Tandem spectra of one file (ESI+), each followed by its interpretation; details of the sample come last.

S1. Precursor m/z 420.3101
95.0851 [5] [C7H11+]
108.0404 [6]
109.1003 [3]
110.0600 [6] [C6H8NO+]
116.9840 [3]
136.0388 [100] [C7H6NO2+]
137.0419 [9]
140.0019 [4]
149.0972 [3]
154.0496 [9] [C7H8NO3+]
161.1335 [8]
162.1352 [4]
206.0828 [3]
234.1139 [4]
255.2081 [10]
256.2145 [6]
273.2217 [7] [C19H29O+]
274.2230 [3]
376.3251 [4]
402.2990 [13] [C25H40NO3+]
403.3033 [4]
420.3101 [42] [C25H42NO4+ (precursor)]
Assignment: C25H42NO4+; most likely C25H41NO4 as [M+H]+. No structure assigned. This scan alone may not settle the call. RT 12.6 min.

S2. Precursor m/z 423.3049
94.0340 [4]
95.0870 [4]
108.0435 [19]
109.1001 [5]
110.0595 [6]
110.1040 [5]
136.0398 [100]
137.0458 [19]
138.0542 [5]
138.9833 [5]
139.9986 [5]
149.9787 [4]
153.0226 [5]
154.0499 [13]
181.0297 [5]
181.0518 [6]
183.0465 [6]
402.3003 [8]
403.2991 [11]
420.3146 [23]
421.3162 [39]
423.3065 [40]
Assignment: Precursor loses HF to 403.2991. Small ions: 154.0499 C7H8NO3+, 109.1001 C8H13+. RT 12.7 min.

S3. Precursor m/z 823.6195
184.0743 [5]
215.1804 [3]
271.2087 [3]
305.9712 [3]
357.2746 [7] [C22H38NaO2+]
358.2856 [3]
359.1362 [3]
383.9809 [3]
395.2933 [21] [C27H39O2+]
396.2880 [6]
413.3048 [8] [C27H41O3+]
414.3093 [8]
423.2311 [4]
423.3065 [100] [C23H44NaO5+]
424.2051 [4]
424.3133 [29]
425.3141 [4]
438.1900 [3]
464.2716 [5]
769.5806 [5]
787.5609 [4]
787.6052 [7]
Assignment: Best ion formula, uncertain: C46H88NaO10+. RT 12.7 min.

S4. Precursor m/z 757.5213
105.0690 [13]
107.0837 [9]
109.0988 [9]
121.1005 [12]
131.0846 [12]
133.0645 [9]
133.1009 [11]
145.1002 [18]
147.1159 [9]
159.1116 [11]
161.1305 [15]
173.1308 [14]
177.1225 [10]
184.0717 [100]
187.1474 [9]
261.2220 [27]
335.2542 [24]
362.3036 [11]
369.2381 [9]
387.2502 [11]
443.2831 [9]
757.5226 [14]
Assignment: Small ions: 147.1159 C11H15+, 145.1002 C11H13+, 133.1009 C10H13+, 131.0846 C10H11+, 121.1005 C9H13+, 105.0690 C8H9+. RT 12.9 min.

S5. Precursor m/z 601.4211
119.0847 [9] [C9H11+]
133.1008 [13] [C10H13+]
145.1016 [16] [C11H13+]
147.0798 [8] [C10H11O+]
157.1005 [9] [C12H13+]
159.1171 [11] [C12H15+]
165.0910 [51] [C10H13O2+]
171.1177 [11]
181.1229 [10]
183.1155 [8] [C14H15+]
185.1306 [7]
203.1429 [28] [C14H19O+]
207.1392 [11]
221.1534 [100] [C14H21O2+]
222.1567 [15]
247.1668 [11]
287.1978 [12]
299.2005 [10] [C20H27O2+]
325.2152 [7] [C22H29O2+]
340.2391 [16] [C23H32O2+•]
352.2370 [8]
440.2931 [11]
Assignment: Best ion formula, uncertain: C40H57O4+. RT 12.9 min.

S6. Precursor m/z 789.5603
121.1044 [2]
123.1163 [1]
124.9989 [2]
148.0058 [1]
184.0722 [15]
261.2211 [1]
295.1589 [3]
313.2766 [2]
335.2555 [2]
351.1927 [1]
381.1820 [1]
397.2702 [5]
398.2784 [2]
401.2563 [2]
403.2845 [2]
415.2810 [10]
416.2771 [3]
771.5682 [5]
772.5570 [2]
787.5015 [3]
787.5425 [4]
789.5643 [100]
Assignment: Small ions: 123.1163 C9H15+. RT 13.0 min.

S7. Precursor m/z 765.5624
184.0733 [7]
195.0048 [5]
215.1794 [5] [C16H23+]
245.1562 [10]
247.1702 [4]
261.1861 [6]
309.2561 [32] [C23H33+]
310.2597 [5]
319.2416 [6] [C24H31+]
337.2521 [36] [C24H33O+]
338.2583 [9]
339.2619 [4]
355.2625 [100] [C24H35O2+]
356.2677 [25]
357.2778 [80] [C24H37O2+]
358.2807 [25]
373.2222 [4]
373.2733 [26] [C24H37O3+]
374.2833 [8]
729.5382 [37]
730.5504 [12] [C48H74O5+•]
732.5594 [4]
Assignment: Best ion formula, uncertain: C48H77O7+. RT 13.1 min.
Ranked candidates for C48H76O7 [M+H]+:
  CC(CCC(=O)OC1CCC2(C)C(CCC3C2CC(O)C2(C)C(C(C)CCC(=O)O)CCC32)C1)C1CCC2C3CCC4CC(O)CCC4(C)C3CC(=O)C12C (0.16)
  not listed (0.84)

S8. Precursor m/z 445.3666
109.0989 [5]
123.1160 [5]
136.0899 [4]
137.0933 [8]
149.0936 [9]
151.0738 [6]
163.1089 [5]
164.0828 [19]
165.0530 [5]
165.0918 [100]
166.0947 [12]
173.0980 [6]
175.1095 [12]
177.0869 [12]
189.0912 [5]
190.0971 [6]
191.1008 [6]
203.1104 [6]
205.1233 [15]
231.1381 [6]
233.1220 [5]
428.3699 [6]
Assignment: Ion formula C29H49O3+; adduct and structure open. This scan alone may not settle the call. RT 13.1 min.

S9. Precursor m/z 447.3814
109.0995 [2]
137.0956 [7] [C9H13O+]
164.0825 [12] [C10H12O2+•]
165.0910 [100] [C10H13O2+]
166.0948 [10]
177.0917 [2]
205.1244 [5]
428.3644 [7]
Assignment: [M+H]+ of C29H50O3; a weak lead is Cc1c(C)c2c(c(C)c1O)CCC(C)(CCCC(C)CC(O)CC(C)CCCC(C)C)O2 or something close to it. RT 13.3 min.
Ranked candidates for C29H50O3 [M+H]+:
  13-hydroxy-alpha-tocopherol, Cc1c(C)c2c(c(C)c1O)CCC(C)(CCCC(C)CCCC(C)CCCC(C)CO)O2 (0.30)
  Cc1c(C)c2c(c(C)c1O)CCC(C)(CCCC(C)CC(O)CC(C)CCCC(C)C)O2 (0.11)
  Cc1c(C)c2c(c(C)c1O)CCC(C)(CCCC(C)CCCC(C)CCCC(C)(C)O)O2 (0.06)
  Tocopherylquinone, CC1=C(C)C(=O)C(CCC(C)(O)CCCC(C)CCCC(C)CCCC(C)C)=C(C)C1=O (0.03)
  not listed (0.50)

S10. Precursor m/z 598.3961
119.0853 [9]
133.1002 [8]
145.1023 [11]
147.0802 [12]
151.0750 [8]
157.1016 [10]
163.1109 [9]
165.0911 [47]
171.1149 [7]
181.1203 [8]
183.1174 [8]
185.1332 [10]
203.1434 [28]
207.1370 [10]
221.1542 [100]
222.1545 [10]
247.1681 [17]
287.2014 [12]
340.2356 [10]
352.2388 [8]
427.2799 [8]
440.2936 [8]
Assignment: Small ions: 165.0911 C10H13O2+, 133.1002 C10H13+, 119.0853 C9H11+. RT 13.3 min.

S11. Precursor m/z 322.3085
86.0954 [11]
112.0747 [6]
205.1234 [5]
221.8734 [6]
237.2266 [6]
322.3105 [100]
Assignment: A weak lead: FA 16:1 amide of piperidine, C21H39NO, [M+H]+. RT 13.3 min.

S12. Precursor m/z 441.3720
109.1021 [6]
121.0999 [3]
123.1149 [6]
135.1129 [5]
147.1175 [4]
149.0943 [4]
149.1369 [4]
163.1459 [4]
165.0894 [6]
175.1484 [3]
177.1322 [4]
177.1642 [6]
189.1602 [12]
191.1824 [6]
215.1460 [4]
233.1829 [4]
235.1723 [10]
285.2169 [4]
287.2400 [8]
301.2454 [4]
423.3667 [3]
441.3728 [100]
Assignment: Best ion formula, uncertain: C30H49O2+. RT 13.3 min.

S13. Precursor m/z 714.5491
233.2247 [5] [C17H29+]
245.2253 [3]
250.2522 [11] [C17H32N+]
262.2530 [100] [C18H32N+]
263.2559 [21]
264.2630 [2]
272.2581 [4]
280.2629 [13] [C18H34NO+]
281.2656 [2]
504.4776 [3]
516.4768 [12] [C34H62NO2+]
517.4837 [4]
518.4910 [4]
534.4875 [9] [C34H64NO3+]
535.4935 [3]
696.5459 [2]
Assignment: C40H76NO9+; most likely C40H75NO9 as [M+H]+. No structure assigned. RT 13.4 min.

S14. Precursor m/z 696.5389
135.1158 [5] [C10H15+]
149.1406 [4]
183.0429 [3]
211.0980 [4]
233.2296 [10]
237.2200 [5] [C16H29O+]
250.2541 [8]
251.2547 [5]
262.2532 [100] [C18H32N+]
263.2574 [26]
272.2537 [5]
280.2636 [14] [C18H34NO+]
291.1610 [4]
414.2054 [3]
516.4821 [11]
519.5017 [4]
522.5201 [18]
552.5338 [13] [C35H70NO3+]
553.5355 [9]
571.4763 [6]
622.0289 [28]
623.0309 [5]
Assignment: Ion formula C40H74NO8+; adduct and structure open. This scan alone may not settle the call. RT 13.4 min.

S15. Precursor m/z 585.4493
109.1011 [15] [C8H13+]
121.1011 [17] [C9H13+]
133.1016 [23] [C10H13+]
135.1167 [22] [C10H15+]
145.1005 [19] [C11H13+]
147.1172 [23] [C11H15+]
149.1325 [13] [C11H17+]
159.1166 [23] [C12H15+]
161.1328 [19] [C12H17+]
173.1326 [21] [C13H17+]
185.1326 [12] [C14H17+]
187.1484 [15] [C14H19+]
215.1794 [22] [C16H23+]
231.1751 [13]
233.1891 [16] [C16H25O+]
261.2215 [18] [C18H29O+]
299.1391 [56]
307.2273 [25] [C19H31O3+]
335.2591 [25]
493.4047 [13] [C34H53O2+]
567.4403 [20] [C37H59O4+]
585.4510 [100] [C37H61O5+ (precursor)]
Assignment: Best ion formula, uncertain: C37H61O5+. RT 13.4 min.

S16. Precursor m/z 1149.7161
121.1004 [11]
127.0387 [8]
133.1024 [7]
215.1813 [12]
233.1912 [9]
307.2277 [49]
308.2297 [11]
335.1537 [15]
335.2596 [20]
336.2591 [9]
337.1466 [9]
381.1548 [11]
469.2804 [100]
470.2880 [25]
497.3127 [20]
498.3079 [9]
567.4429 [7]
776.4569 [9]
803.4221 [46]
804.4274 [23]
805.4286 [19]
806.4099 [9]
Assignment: Small ions: 127.0387 C6H7O3+, 121.1004 C9H13+. RT 13.5 min.

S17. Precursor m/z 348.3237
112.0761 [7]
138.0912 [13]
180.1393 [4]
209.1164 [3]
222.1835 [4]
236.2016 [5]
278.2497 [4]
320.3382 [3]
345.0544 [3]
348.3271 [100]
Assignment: Small ions: 138.0912 C8H12NO+, 112.0761 C6H10NO+. RT 13.6 min.

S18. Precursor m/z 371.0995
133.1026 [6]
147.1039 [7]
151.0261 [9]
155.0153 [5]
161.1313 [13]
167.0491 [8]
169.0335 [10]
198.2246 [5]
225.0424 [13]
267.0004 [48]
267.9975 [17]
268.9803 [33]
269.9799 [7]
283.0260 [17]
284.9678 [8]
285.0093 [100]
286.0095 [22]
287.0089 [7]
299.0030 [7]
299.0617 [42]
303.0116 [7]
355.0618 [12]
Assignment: Likely siloxane background ion. RT 13.6 min.

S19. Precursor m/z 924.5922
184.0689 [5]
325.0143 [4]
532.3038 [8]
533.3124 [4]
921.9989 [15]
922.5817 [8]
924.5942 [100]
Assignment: Best ion formula, uncertain: C50H87NO12P+. This scan alone may not settle the call. RT 13.8 min.

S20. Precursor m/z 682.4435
95.0860 [21] [C7H11+]
107.0862 [27] [C8H11+]
109.0994 [22]
119.0854 [19] [C9H11+]
120.0441 [22] [C7H6NO+]
138.0569 [32]
147.1156 [27] [C11H15+]
175.1465 [21]
187.1461 [22]
189.1628 [89] [C14H21+]
191.1810 [19]
201.1634 [55] [C15H21+]
203.1792 [100] [C15H23+]
213.1650 [29]
215.1798 [22] [C16H23+]
217.1944 [29] [C16H25+]
227.1769 [24]
241.1958 [21]
405.3524 [67]
423.3617 [29] [C30H47O+]
527.3868 [55] [C37H51O2+]
528.3990 [20]
Assignment: [M+H]+ of C44H59NO5; a weak lead is 7-Epizucchini factor A, CC1(COC(=O)c2ccccc2)CCC2(C)CCC3(C)C4=C(CCC3(C)C2C1)C1(C)CCC(OC(=O)c2ccc(N)cc2)C(C)(C)C1CC4O or something close to it. RT 13.8 min.
Ranked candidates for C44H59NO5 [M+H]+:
  7-Epizucchini factor A, CC1(COC(=O)c2ccccc2)CCC2(C)CCC3(C)C4=C(CCC3(C)C2C1)C1(C)CCC(OC(=O)c2ccc(N)cc2)C(C)(C)C1CC4O (0.24)
  not listed (0.76)

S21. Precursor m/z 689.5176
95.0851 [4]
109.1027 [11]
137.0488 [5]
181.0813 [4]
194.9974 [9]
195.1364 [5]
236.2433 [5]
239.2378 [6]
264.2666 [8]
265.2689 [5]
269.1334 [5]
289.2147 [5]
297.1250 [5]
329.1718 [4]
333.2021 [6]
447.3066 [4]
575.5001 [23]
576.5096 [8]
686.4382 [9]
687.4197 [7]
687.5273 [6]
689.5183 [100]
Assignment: Best ion formula, uncertain: C37H74N2O7P+. This scan alone may not settle the call. RT 13.8 min.

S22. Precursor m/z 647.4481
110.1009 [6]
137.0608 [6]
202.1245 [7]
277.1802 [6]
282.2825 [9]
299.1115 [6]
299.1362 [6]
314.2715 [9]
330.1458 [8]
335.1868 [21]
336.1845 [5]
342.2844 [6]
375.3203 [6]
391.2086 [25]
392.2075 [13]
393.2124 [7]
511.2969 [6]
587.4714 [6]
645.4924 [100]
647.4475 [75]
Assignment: Best ion formula, uncertain: C36H64NaO8+. This scan alone may not settle the call. RT 13.9 min.

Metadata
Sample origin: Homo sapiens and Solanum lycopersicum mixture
Instrument: maXis
Serum percent: 20
Material: mixture of human serum (NIST SRM 1950), human fecal extracts and tomato seedling extract
Extract: 70/30 methanol/water, SPE Oasis HLB
Data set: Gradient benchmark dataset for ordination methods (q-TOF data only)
